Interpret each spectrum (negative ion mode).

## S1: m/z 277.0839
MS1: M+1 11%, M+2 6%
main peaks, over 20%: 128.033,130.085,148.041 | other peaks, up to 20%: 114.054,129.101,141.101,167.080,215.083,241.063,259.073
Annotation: Losses from the precursor: H2O to 259.073, 2 H2O to 241.063, C5H7NO3 to 148.041. No formula scored well. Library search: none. RT 2.1 min. Collision energy 35.

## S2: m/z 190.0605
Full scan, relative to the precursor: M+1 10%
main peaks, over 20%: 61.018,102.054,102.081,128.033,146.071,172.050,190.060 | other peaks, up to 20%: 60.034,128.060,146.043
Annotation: Losses from the precursor: H2O to 172.050, CO2 to 146.071, C5H7NO3 to 61.018. No formula scored well. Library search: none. RT 2.3 min. Collision energy 35.

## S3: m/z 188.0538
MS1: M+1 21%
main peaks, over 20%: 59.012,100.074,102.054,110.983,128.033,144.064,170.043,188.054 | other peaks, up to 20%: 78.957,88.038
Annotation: Losses from the precursor: CO2 to 144.064, C2H4O2 to 128.033, C3H2O3 to 102.054, C5H7NO3 to 59.012. No formula scored well. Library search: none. RT 2.4 min. Collision energy 35.

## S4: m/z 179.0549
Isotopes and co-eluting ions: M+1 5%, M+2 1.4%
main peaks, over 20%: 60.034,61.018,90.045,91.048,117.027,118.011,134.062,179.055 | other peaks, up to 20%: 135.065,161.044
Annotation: Losses from the precursor: H2O to 161.044. No formula scored well. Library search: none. RT 2.5 min. Collision energy 35.

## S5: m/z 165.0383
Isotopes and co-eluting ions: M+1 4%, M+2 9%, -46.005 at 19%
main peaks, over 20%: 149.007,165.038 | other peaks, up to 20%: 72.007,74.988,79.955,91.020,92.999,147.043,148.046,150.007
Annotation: Candidate ion formulas, none certain: C9H9OS- (score 0.16, explains 36%). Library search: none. RT 2.6 min. Collision energy 35.

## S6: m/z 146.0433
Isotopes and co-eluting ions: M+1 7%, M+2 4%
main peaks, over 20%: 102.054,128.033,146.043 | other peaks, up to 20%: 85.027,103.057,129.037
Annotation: Losses from the precursor: H2O to 128.033, CO2 to 102.054. No formula scored well. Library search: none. RT 2.7 min. Collision energy 35.

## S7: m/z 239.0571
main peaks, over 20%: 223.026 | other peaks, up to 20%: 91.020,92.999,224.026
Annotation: Candidate ion formulas, none certain: C9H11ClF3N2- (score 0.65, explains 64%); C12H7N4O2- (score 0.20, explains 66%); C12H15OS2- (score 0.15, explains 63%). If right, neutral C9H12ClF3N2, [M-H]-. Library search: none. RT 2.9 min. Collision energy 35.

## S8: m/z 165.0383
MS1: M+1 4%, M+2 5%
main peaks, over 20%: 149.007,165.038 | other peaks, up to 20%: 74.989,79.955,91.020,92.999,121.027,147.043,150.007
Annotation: Candidate ion formulas, none certain: C9H9OS- (score 0.32, explains 40%). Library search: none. RT 3.0 min. Collision energy 35.

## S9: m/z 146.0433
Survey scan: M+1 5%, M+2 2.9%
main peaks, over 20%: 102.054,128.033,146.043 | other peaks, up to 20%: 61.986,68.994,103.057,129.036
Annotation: Losses from the precursor: H2O to 128.033, CO2 to 102.054. No formula scored well. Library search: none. RT 3.1 min. Collision energy 35.

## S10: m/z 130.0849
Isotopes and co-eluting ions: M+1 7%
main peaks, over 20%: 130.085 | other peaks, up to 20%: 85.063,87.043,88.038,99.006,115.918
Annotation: Losses from the precursor: C3H6 to 88.038, CH3NO to 85.063. No formula scored well. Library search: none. RT 3.3 min. Collision energy 35.

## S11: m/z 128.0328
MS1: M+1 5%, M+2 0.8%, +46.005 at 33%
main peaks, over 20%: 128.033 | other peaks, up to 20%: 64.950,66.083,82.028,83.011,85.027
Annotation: Losses from the precursor: HNCO to 85.027, CH3NO to 83.011, CH2O2 to 82.028. No formula scored well. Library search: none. RT 3.3 min. Collision energy 35.

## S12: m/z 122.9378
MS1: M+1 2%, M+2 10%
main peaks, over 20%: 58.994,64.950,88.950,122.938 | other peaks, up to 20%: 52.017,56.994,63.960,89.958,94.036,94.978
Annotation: Reads as inorganic or metal-containing ion. RT 3.3 min. Collision energy 35.

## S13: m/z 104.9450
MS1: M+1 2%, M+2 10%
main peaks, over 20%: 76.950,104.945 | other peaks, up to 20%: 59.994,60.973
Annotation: Reads as inorganic or metal-containing ion. RT 3.4 min. Collision energy 35.

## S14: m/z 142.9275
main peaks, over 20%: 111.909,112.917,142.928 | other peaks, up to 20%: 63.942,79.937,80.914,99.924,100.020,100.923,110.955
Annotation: Reads as inorganic or metal-containing ion. RT 3.5 min. Collision energy 35.

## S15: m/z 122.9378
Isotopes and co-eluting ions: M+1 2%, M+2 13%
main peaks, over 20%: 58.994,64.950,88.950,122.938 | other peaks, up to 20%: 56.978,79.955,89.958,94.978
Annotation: Reads as inorganic or metal-containing ion. RT 4.0 min. Collision energy 35.

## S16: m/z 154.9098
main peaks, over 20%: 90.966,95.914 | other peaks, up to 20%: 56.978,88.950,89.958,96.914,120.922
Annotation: Reads as inorganic or metal-containing ion. RT 4.0 min. Collision energy 35.

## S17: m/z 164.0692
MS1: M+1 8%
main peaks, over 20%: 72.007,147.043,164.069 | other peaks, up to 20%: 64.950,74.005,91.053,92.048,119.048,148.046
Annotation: Losses from the precursor: NH3 to 147.043. Candidate ion formulas, none certain: C7H9F3N- (score 0.87, explains 58%). If right, neutral C7H10F3N, [M-H]-. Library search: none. RT 4.0 min. Collision energy 35.

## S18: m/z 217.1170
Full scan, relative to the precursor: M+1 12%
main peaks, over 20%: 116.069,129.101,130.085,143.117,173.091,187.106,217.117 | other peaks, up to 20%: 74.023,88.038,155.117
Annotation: Losses from the precursor: CH2O to 187.106, C2H2O3 to 143.117. No formula scored well. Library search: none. RT 4.1 min. Collision energy 35.

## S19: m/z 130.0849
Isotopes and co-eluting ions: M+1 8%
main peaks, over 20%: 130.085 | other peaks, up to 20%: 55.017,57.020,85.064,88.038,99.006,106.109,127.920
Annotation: Losses from the precursor: C3H6 to 88.038, CH3NO to 85.064. No formula scored well. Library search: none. RT 4.1 min. Collision energy 35.

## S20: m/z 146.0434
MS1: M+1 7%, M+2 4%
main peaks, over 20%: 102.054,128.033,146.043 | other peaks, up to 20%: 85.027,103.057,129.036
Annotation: Losses from the precursor: H2O to 128.033, CO2 to 102.054. No formula scored well. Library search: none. RT 4.1 min. Collision energy 35.

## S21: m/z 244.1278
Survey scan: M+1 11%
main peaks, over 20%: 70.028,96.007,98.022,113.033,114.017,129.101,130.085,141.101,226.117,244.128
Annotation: Losses from the precursor: H2O to 226.117. No formula scored well. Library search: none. RT 4.1 min. Collision energy 35.

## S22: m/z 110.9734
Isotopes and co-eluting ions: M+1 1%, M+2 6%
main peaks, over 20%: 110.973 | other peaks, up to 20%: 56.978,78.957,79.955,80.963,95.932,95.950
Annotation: Reads as inorganic or metal-containing ion. RT 4.1 min. Collision energy 35.

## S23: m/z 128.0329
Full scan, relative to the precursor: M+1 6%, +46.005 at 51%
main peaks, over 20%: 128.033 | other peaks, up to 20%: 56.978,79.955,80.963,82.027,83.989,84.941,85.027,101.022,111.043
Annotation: Losses from the precursor: HCN to 101.022, HNCO to 85.027, CH2O2 to 82.027. No formula scored well. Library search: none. RT 4.1 min. Collision energy 35.

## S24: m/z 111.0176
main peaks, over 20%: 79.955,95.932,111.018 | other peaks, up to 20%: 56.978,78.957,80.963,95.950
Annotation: Reads as inorganic or metal-containing ion. The spectrum may be mixed. RT 4.2 min. Collision energy 35.

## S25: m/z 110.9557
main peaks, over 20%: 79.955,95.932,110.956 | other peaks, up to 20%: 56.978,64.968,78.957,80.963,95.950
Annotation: Reads as inorganic or metal-containing ion. The spectrum may be mixed. RT 4.2 min. Collision energy 35.

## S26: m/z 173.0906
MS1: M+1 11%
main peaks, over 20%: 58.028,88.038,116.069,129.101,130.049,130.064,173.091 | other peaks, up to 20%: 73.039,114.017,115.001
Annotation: Losses from the precursor: CO2 to 129.101, C3H9N to 114.017. No formula scored well. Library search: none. RT 4.2 min. Collision energy 35.

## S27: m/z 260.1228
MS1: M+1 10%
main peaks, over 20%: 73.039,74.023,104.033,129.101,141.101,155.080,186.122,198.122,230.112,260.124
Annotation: Losses from the precursor: CH2O to 230.112, C2H2O3 to 186.122. No formula scored well. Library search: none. RT 4.4 min. Collision energy 35.

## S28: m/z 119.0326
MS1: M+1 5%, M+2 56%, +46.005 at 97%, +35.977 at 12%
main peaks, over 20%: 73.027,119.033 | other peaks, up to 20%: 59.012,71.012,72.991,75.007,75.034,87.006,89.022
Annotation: Losses from the precursor: CH2O to 89.022, CH4O to 87.006, CH2O2 to 73.027. No formula scored well. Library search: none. RT 4.5 min. Collision energy 35.

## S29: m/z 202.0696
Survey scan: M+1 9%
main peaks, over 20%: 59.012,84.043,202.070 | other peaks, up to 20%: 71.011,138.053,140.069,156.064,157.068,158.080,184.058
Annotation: Losses from the precursor: CO2 to 158.080, CH2O2 to 156.064. No formula scored well. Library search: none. RT 4.6 min. Collision energy 35.

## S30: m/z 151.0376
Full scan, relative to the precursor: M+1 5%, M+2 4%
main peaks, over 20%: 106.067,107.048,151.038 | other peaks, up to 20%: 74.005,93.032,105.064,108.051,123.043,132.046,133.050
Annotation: Losses from the precursor: CO2 to 107.048. No formula scored well. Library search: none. RT 4.6 min. Collision energy 35.

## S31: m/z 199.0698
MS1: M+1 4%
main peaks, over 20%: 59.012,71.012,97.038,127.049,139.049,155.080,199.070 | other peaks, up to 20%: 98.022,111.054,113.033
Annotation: Losses from the precursor: CO2 to 155.080, C2H4O2 to 139.049. No formula scored well. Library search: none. RT 4.7 min. Collision energy 35.

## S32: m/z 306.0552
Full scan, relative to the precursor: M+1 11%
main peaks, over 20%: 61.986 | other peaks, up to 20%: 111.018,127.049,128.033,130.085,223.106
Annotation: Reads as inorganic or metal-containing ion. RT 4.9 min. Collision energy 35.

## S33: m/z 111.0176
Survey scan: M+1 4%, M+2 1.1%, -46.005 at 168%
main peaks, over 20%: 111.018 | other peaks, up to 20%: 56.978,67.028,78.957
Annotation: Reads as inorganic or metal-containing ion. RT 4.9 min. Collision energy 35.

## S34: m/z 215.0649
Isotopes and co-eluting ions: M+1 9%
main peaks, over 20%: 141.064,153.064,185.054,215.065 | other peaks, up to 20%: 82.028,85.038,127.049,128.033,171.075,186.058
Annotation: Losses from the precursor: CH2O to 185.054, CO2 to 171.075, C2H2O3 to 141.064. No formula scored well. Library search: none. RT 5.1 min. Collision energy 35.

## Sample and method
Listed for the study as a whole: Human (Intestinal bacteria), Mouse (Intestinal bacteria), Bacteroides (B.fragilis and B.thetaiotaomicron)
Instrument: Thermo Q-Exactive HF
Method: HILIC-HRMS
Time: 24 h
Treatment: 13C-labelled inulin tracer
Material: microbial cells
Dataset: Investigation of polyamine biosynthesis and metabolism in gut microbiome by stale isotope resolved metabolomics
